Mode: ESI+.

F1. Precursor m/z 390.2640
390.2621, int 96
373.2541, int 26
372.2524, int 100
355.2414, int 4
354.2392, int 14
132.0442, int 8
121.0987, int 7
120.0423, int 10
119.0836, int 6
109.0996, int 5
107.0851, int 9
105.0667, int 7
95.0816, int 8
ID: Precursor loses H2O to 372.2524, 2 H2O to 354.2392. No formula scored well. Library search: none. Retention time: 20.0 min.

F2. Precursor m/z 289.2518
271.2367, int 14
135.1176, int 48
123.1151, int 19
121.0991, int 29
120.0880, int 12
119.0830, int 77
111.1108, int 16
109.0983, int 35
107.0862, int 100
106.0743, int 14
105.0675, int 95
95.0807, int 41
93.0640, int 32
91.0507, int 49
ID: Ion formula C20H33O+; adduct and structure open. Some main peaks are unassigned, so the spectrum may be mixed. Retention time: 20.1 min.

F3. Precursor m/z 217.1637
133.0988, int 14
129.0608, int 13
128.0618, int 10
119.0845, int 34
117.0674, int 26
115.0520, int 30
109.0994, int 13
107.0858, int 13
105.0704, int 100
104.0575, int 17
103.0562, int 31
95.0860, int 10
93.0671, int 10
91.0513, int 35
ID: No formula scored well. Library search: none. Retention time: 20.2 min.

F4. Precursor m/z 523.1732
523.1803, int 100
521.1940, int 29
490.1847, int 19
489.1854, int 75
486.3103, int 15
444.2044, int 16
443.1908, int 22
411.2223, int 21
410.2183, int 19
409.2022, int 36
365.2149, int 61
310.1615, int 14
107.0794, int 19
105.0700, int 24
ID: Precursor loses H2S to 489.1854. Low-mass fragments fit 107.0794 C3H11N2O2+. No formula scored well. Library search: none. Retention time: 20.2 min.

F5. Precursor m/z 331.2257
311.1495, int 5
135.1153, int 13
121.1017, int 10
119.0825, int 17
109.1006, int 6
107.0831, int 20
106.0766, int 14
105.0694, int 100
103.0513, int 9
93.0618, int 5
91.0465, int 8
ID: Low-mass fragments fit 121.1017 C9H13+. Ranked ion formulas (unconfirmed): C19H32NaO3+ (59% of fragment height). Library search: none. Retention time: 20.4 min.

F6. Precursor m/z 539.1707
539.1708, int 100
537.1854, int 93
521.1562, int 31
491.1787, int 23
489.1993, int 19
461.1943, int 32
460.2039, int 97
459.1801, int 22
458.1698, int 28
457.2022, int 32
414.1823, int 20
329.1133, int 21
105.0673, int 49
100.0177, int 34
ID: Precursor loses H2O to 521.1562. No formula scored well. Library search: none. Retention time: 20.5 min.

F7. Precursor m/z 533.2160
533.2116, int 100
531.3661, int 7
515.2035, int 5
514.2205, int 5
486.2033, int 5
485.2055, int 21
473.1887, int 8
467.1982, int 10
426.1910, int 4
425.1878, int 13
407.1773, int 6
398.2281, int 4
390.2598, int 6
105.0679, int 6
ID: Precursor loses H2O to 515.2035, C2H4O2 to 473.1887. No formula scored well. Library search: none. Retention time: 20.5 min.

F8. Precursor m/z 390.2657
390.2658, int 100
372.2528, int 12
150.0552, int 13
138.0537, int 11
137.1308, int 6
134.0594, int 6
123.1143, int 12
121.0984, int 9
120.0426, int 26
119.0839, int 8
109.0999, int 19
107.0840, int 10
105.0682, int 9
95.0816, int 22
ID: Ion formula probably C23H36NO4+. Retention time: 20.5 min.
Peak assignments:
390.2658 precursor
372.2528 C23H34NO3+ loss of H2O
150.0552 C8H8NO2+
138.0537 C7H8NO2+
137.1308 C10H17+
134.0594 C8H8NO+
120.0426 C7H6NO+
119.0839 C9H11+
109.0999 C8H13+
107.0840 C8H11+
105.0682 C8H9+

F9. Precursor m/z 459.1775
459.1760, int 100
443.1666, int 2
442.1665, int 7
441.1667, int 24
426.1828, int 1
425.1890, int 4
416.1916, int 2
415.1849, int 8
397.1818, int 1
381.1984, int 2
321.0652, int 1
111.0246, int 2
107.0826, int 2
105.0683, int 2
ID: Precursor loses H2O to 441.1667, H2S to 425.1890, CO2 to 415.1849. No formula scored well. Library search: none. Retention time: 20.7 min.

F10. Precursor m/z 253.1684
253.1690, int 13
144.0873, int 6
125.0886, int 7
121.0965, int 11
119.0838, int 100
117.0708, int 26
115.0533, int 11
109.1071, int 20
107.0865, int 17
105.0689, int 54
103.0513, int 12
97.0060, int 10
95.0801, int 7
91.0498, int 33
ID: Low-mass fragments fit 107.0865 C8H11+. No formula scored well. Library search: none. Retention time: 20.7 min.

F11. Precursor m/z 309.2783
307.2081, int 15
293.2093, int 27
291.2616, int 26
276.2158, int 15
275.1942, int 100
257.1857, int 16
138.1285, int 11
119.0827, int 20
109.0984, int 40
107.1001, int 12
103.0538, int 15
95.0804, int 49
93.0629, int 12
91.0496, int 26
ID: No formula scored well. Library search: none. Retention time: 20.7 min.

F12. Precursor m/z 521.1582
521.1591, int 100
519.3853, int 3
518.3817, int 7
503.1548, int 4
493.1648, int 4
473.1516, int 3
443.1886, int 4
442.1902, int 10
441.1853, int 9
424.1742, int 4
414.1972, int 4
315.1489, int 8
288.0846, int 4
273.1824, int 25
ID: Precursor loses CO to 493.1648, CH4S to 473.1516, HPO3 to 441.1853. No formula scored well. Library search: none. Retention time: 20.8 min.

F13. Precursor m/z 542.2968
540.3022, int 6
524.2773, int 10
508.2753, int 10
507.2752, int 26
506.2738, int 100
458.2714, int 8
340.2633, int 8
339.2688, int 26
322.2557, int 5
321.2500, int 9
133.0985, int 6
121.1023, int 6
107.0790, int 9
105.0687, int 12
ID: Ion formula probably C27H44NO10+. Retention time: 20.9 min.
Peak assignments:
524.2773 C27H42NO9+ loss of H2O
506.2738 C27H40NO8+ loss of 2 H2O
458.2714 C23H40NO8+ loss of C4H4O2
340.2633 C23H34NO+
339.2688 C24H35O+
322.2557 C16H36NO5+
121.1023 C9H13+
105.0687 C8H9+

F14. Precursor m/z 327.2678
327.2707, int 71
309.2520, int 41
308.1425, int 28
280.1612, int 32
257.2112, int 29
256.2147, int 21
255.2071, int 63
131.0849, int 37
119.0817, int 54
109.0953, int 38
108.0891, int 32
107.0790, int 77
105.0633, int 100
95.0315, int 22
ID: Ion formula probably C23H35O+. This ion alone may not settle the call. Some main peaks are unassigned, so the spectrum may be mixed. Retention time: 20.9 min.

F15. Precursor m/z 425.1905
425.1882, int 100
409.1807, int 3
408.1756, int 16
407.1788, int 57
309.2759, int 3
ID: Precursor loses H2O to 407.1788. Ranked ion formulas (unconfirmed): C20H29N2O8+ (63% of fragment height); C24H29N2O3S+ (66% of fragment height). The first would be C20H28N2O8 as [M+H]+. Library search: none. Retention time: 21.0 min.

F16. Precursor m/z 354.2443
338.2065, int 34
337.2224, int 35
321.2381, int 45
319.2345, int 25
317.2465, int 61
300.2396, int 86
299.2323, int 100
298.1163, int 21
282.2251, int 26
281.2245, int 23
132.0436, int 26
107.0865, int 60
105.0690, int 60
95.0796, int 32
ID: Low-mass fragments fit 107.0865 C8H11+. No formula scored well. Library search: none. Retention time: 21.0 min.

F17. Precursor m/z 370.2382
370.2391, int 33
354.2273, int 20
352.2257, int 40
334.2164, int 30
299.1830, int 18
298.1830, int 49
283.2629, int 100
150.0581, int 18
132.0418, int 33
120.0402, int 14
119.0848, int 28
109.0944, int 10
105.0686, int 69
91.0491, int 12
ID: Precursor loses H2O to 352.2257, 2 H2O to 334.2164. Ranked ion formulas (unconfirmed): C20H36NO3S+ (74% of fragment height). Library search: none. Retention time: 21.0 min.

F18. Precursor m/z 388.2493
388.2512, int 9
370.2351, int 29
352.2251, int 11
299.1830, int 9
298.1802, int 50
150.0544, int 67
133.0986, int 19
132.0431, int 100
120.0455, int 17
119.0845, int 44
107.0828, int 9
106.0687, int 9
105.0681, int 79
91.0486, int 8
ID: Ion formula probably C23H34NO4+. Retention time: 21.0 min.
Peak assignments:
370.2351 C23H32NO3+ loss of H2O
352.2251 C23H30NO2+ loss of 2 H2O
298.1802 C19H24NO2+ loss of C4H10O2
150.0544 C8H8NO2+
132.0431 C8H6NO+
120.0455 C7H6NO+
119.0845 C9H11+
105.0681 C8H9+

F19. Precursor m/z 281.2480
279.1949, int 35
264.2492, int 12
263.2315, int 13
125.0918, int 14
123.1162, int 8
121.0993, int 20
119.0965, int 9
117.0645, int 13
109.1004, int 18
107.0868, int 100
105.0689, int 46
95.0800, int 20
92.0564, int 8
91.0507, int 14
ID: Ion C18H33O2+, likely [M+H]+ of C18H32O2; structure open. Retention time: 21.0 min.
Peak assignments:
123.1162 C9H15+
121.0993 C9H13+
109.1004 C8H13+
107.0868 C8H11+
105.0689 C8H9+

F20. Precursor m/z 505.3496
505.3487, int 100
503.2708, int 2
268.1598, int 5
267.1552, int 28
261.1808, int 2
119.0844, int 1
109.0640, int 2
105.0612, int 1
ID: Ranked ion formulas (unconfirmed): C25H49N2O8+ (66% of fragment height). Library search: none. Retention time: 21.1 min.

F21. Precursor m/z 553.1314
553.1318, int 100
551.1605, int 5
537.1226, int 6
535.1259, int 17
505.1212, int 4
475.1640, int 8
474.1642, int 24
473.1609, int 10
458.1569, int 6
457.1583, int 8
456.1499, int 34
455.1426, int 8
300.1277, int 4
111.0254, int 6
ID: Precursor loses CH4S to 505.1212, HPO3 to 473.1609. No formula scored well. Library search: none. Retention time: 21.1 min.

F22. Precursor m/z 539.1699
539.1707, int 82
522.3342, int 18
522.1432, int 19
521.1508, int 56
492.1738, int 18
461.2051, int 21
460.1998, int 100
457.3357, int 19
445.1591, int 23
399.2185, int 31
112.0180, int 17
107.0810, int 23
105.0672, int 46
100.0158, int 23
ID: Precursor loses NH3 to 522.1432. Ranked ion formulas (unconfirmed): C24H31N2O10S+ (78% of fragment height). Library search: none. Retention time: 21.1 min.

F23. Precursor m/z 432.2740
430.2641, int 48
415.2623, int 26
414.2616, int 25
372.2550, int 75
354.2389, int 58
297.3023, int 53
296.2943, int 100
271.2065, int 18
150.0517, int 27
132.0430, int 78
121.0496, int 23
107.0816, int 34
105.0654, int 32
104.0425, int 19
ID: Ion formula probably C25H38NO5+. Retention time: 21.1 min.

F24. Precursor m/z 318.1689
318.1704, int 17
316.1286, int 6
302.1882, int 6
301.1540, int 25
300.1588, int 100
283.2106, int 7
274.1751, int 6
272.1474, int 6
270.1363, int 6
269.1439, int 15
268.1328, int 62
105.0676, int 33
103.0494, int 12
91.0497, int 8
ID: Ion formula probably C18H24NO4+. Retention time: 21.2 min.
Peak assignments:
318.1704 precursor
300.1588 C18H22NO3+ loss of H2O
268.1328 C17H18NO2+ loss of CH6O2
105.0676 C8H9+

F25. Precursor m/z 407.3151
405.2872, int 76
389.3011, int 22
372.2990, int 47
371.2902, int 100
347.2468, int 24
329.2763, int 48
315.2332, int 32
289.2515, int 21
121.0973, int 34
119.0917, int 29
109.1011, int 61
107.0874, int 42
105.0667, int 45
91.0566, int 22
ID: Precursor loses H2O to 389.3011, 2 H2O to 371.2902. No formula scored well. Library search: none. Retention time: 21.2 min.

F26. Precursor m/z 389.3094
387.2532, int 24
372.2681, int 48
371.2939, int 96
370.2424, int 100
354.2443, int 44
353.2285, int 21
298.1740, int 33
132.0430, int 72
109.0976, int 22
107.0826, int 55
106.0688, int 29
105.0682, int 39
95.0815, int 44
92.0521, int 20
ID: Ion formula probably C25H41O3+. This ion alone may not settle the call. Some main peaks are unassigned, so the spectrum may be mixed. Retention time: 21.2 min.

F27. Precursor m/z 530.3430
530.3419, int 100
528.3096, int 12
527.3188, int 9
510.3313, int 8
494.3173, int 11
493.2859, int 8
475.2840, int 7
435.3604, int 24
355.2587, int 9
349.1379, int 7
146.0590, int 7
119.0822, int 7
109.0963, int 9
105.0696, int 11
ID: Precursor loses HF to 510.3313, 2 H2O to 494.3173. No formula scored well. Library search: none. Retention time: 21.2 min.

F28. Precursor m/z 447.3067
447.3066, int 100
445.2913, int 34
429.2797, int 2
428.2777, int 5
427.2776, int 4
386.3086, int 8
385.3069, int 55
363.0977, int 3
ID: Ranked ion formulas (unconfirmed): C22H43N2O7+ (64% of fragment height). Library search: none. Retention time: 21.3 min.

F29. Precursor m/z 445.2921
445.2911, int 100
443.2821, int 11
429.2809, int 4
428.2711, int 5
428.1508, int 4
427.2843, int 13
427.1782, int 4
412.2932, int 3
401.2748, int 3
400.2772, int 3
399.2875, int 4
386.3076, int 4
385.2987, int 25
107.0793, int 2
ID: Precursor loses CH2O2 to 399.2875. Low-mass fragments fit 107.0793 C3H11N2O2+. No formula scored well. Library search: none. Retention time: 21.3 min.

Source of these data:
Species: Streptomyces
Acquired on: micrOTOF-Q II
Study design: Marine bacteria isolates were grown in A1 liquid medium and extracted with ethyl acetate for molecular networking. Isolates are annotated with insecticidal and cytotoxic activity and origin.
Sample metadata: setting: deep sea; insecticidal activity class: C; method: C18 reverse phase, ESI positive, micrOTOF-Q II; material: bacterial culture extract; medium: A1 liquid medium; extract: ethyl acetate
Data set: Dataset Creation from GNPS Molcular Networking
